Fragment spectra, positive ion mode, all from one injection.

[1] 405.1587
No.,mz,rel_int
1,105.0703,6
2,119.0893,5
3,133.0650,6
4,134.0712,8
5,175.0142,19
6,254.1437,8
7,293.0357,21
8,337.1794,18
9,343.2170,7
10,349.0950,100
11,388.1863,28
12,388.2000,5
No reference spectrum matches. No formula scored well. Small ions: 134.0712 C7H8N3+, 105.0703 C8H9+. RT = 56 s

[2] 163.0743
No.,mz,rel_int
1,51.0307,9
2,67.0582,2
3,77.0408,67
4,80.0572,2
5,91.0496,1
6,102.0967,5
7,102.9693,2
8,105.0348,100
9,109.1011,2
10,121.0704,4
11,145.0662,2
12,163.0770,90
Tentative composition C10H11O2+. May be an in-source fragment. Confidence 0.90. RT = 32 s.
Peak formulas, by exact mass: 163.0770 = C10H11O2+ (precursor) | 105.0348 = C7H5O+ (loss of C3H6O)

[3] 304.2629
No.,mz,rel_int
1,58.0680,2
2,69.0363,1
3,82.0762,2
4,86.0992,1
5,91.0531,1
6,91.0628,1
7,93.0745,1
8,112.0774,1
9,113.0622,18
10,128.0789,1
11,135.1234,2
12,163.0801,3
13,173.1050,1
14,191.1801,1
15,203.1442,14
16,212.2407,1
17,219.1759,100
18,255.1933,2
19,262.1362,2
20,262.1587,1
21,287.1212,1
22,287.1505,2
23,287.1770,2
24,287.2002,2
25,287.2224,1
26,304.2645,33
Tentative composition C20H34NO+. This spectrum alone may not be enough to confirm it. Confidence 0.73. RT = 48 s.
Peak formulas, by exact mass: 304.2645 = C20H34NO+ (precursor) | 219.1759 = C15H23O+ (loss of C5H11N) | 203.1442 = C14H19O+

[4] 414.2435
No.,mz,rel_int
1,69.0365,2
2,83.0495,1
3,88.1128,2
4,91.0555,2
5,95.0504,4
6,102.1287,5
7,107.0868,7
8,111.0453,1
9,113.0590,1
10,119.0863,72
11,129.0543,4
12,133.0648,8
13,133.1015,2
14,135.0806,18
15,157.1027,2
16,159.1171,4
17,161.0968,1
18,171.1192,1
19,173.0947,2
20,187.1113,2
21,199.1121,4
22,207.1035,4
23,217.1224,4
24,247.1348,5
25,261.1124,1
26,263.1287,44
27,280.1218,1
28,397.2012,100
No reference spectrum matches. No formula scored well. Small ions: 119.0863 C9H11+, 107.0868 C8H11+. RT = 56 s

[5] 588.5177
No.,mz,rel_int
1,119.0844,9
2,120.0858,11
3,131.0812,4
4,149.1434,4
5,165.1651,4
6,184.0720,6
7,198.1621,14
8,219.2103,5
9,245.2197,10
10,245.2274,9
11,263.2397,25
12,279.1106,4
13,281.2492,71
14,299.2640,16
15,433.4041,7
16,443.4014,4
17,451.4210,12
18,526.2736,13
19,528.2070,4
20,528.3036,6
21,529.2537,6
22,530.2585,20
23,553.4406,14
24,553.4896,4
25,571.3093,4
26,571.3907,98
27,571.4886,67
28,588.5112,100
Ion formula C34H70NO6+; adduct and structure open. A better scan would help confirm this. RT = 203 s

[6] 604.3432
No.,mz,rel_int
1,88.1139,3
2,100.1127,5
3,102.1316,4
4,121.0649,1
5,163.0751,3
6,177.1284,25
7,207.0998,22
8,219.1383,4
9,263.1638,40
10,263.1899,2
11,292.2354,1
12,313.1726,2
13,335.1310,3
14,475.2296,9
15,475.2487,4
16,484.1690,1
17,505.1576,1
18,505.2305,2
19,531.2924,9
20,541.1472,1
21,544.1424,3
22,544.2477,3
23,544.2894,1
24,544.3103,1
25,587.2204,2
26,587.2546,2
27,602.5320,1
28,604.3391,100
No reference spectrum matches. Candidate ion formulas, none certain: C31H51NNaO9+ (76% of fragment height). Small ions: 100.1127 C6H14N+. RT = 59 s

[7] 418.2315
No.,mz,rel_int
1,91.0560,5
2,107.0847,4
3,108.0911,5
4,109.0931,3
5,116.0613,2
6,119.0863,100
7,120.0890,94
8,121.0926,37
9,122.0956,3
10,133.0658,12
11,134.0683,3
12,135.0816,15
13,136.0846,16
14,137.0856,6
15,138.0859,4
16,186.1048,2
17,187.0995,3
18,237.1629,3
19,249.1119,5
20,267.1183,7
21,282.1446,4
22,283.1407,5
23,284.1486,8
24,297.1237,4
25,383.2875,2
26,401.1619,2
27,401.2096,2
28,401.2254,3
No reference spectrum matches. No formula scored well. Small ions: 135.0816 C9H11O+, 119.0863 C9H11+. RT = 45 s

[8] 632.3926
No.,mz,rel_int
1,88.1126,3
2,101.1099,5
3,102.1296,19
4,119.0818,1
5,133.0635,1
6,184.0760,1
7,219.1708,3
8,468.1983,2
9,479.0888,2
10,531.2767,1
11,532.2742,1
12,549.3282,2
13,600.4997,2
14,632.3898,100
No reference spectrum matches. No formula scored well. Small ions: 119.0818 C4H11N2O2+, 88.1126 C5H14N+. RT = 210 s

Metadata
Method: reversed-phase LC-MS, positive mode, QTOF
Run type: pooled QC
Dataset: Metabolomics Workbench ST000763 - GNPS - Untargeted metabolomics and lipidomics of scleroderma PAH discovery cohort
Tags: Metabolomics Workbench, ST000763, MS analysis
